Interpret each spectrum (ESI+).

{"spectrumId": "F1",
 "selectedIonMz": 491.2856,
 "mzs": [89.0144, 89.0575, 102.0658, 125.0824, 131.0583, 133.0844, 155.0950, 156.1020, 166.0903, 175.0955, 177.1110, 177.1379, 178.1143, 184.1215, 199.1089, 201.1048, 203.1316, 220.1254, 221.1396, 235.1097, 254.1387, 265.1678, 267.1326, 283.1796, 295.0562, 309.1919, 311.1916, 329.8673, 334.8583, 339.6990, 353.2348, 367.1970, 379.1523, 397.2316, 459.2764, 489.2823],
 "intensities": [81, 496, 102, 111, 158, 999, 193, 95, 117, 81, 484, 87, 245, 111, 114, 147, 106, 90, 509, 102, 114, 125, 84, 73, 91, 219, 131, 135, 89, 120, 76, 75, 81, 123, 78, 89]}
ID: Best ion formula, uncertain: C24H43O10+. It comes off at 226 s.

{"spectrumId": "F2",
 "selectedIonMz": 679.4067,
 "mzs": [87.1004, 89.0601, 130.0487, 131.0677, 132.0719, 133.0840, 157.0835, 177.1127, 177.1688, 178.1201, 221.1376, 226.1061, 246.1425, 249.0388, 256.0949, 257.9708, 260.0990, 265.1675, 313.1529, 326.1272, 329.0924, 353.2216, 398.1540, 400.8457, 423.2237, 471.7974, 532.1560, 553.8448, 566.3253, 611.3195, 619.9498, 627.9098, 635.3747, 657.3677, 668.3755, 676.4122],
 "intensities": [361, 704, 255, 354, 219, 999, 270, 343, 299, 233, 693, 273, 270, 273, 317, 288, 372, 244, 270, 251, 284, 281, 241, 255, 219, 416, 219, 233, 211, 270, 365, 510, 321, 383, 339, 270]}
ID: [M+H]+ of C30H62O16; best candidate, uncertain: HO-PEG15-OH, OCCOCCOCCOCCOCCOCCOCCOCCOCCOCCOCCOCCOCCOCCOCCO. Much of the strong signal is not assigned to this ion. It comes off at 222 s.

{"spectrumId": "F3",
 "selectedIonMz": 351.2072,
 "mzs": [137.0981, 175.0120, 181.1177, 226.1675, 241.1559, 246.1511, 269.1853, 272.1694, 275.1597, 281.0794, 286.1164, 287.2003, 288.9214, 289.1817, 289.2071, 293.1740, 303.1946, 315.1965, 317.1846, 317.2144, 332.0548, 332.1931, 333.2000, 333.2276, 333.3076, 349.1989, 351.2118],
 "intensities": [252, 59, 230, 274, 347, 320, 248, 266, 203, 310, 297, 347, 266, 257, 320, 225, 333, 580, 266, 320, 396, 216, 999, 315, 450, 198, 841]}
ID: Best ion formula, uncertain: C20H29O5+. The selected precursor is its M+2 isotope peak. It comes off at 229 s.

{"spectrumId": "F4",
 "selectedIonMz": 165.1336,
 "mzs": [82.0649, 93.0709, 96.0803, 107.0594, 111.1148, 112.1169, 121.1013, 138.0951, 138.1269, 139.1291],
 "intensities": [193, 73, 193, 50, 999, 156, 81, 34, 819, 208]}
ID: Small ions: 111.1148 C8H15+. It comes off at 259 s.

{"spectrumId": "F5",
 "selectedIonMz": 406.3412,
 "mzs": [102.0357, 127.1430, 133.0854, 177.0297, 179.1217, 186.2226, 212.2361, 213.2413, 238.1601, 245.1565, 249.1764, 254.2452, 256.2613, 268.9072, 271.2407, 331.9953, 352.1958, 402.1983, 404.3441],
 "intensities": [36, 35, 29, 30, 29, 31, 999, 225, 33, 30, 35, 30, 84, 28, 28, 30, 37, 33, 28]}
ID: Candidate ion formulas, none certain: C24H44N3O2+ 0.10. It comes off at 295 s.

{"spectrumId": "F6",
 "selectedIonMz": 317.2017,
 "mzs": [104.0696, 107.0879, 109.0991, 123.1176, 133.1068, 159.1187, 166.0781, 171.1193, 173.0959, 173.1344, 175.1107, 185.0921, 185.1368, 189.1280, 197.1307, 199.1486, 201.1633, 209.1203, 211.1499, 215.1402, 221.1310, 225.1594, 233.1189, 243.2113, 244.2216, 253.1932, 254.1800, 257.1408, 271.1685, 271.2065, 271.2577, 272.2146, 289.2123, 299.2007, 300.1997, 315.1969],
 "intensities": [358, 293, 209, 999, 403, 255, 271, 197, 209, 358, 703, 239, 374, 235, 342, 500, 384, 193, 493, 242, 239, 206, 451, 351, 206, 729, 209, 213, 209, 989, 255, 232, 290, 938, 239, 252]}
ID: Small ions: 123.1176 C9H15+, 104.0696 C4H10NO2+. It comes off at 269 s.

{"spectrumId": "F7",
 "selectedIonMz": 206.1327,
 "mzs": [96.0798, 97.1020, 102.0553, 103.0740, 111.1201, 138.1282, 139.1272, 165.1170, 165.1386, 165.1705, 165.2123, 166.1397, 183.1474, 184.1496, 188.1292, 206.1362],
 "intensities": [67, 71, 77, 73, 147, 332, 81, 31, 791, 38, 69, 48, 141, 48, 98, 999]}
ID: Small ions: 97.1020 C7H13+. It comes off at 259 s.

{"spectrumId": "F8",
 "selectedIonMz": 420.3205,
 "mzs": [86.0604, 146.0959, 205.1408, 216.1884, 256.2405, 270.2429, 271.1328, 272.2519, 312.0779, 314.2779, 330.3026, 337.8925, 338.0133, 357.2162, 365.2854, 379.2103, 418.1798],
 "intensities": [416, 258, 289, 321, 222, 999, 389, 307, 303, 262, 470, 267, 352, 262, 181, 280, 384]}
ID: Small ions: 86.0604 C4H8NO+. Candidate ion formulas, none certain: C24H42N3O3+ 0.10. It comes off at 280 s.

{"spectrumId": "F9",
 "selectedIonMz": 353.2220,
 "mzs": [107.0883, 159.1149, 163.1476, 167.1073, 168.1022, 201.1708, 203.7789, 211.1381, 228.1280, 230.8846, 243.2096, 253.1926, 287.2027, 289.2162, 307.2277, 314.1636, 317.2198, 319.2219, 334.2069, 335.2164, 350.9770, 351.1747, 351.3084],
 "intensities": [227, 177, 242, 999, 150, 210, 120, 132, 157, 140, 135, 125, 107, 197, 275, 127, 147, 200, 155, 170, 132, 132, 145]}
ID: Best ion formula, uncertain: C22H29N2O2+. A better scan would help confirm this. It comes off at 319 s.

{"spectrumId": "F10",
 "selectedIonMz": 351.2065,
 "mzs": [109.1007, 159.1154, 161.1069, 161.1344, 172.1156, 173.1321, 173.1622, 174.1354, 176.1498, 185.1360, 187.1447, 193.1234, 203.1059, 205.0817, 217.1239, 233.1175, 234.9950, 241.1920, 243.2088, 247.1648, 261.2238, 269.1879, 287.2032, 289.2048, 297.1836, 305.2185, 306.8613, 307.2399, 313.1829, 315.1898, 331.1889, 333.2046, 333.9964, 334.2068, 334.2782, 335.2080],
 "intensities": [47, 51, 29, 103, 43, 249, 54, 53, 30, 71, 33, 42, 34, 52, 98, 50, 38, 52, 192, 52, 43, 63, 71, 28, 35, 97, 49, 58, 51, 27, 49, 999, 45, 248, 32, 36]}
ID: Best ion formula, uncertain: C20H29O5+. The selected precursor is its M+2 isotope peak. It comes off at 277 s.

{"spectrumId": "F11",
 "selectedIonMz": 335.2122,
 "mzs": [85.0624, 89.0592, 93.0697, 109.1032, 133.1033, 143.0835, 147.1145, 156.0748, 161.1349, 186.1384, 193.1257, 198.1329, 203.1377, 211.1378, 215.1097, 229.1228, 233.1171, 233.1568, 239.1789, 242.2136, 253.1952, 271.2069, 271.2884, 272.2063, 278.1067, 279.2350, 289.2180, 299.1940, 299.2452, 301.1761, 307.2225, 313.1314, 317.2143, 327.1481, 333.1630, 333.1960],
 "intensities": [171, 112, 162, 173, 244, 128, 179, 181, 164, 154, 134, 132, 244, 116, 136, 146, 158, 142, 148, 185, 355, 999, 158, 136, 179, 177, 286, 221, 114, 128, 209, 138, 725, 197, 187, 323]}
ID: Best ion formula, uncertain: C20H29O4+. The selected precursor is its M+2 isotope peak. It comes off at 293 s.

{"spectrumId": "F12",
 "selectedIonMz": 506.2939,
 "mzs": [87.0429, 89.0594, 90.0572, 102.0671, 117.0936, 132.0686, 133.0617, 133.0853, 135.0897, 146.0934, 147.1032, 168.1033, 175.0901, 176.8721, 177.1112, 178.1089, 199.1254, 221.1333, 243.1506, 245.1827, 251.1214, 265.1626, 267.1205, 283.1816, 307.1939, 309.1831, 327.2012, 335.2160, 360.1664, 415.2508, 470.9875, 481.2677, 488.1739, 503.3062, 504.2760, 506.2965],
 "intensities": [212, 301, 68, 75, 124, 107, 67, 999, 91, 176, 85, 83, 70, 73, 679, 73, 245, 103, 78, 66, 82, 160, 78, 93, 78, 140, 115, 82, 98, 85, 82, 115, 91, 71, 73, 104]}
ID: Small ions: 89.0594 C4H9O2+, 87.0429 C4H7O2+. It comes off at 228 s.

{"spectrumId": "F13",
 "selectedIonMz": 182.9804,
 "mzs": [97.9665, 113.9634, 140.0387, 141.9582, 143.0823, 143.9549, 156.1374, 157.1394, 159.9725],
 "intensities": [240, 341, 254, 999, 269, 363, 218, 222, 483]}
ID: Reads as inorganic or metal-containing ion. It comes off at 239 s.

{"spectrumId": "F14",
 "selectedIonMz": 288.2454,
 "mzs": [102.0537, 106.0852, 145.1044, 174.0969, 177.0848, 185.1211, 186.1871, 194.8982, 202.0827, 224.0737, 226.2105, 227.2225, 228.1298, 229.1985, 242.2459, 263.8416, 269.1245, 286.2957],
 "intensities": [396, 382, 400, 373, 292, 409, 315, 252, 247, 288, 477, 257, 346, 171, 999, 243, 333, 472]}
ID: Not annotated. It comes off at 282 s.

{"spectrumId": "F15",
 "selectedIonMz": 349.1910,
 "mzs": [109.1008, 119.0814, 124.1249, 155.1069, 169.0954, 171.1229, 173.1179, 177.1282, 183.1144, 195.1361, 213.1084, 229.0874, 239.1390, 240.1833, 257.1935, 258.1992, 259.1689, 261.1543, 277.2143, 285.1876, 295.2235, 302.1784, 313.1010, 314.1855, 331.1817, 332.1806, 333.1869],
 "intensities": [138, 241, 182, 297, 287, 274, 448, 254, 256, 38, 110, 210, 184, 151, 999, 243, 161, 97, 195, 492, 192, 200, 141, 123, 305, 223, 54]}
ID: Neutral losses: H2O to 331.1817. Candidate ion formulas, none certain: C14H29N4O4S+ 0.11. It comes off at 251 s.

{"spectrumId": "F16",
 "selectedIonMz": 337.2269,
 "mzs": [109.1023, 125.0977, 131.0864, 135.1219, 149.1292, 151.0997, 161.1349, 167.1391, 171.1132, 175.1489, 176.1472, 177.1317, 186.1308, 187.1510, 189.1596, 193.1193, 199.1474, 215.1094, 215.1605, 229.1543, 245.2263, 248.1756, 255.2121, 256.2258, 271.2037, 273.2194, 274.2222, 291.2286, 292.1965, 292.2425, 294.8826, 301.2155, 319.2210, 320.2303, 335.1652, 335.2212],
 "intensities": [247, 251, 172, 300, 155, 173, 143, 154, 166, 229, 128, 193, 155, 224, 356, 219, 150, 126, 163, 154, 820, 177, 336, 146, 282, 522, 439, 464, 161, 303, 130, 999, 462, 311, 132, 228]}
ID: Best ion formula, uncertain: C20H31O4+. The selected precursor is its M+2 isotope peak. It comes off at 289 s.

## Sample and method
Organism or sample type: Homo sapiens
MS platform: maXis
Preparation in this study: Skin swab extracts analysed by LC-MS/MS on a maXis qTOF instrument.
This injection: material: skin swab extract
Data set: skin swabs
Tags: skin swabs, lesions
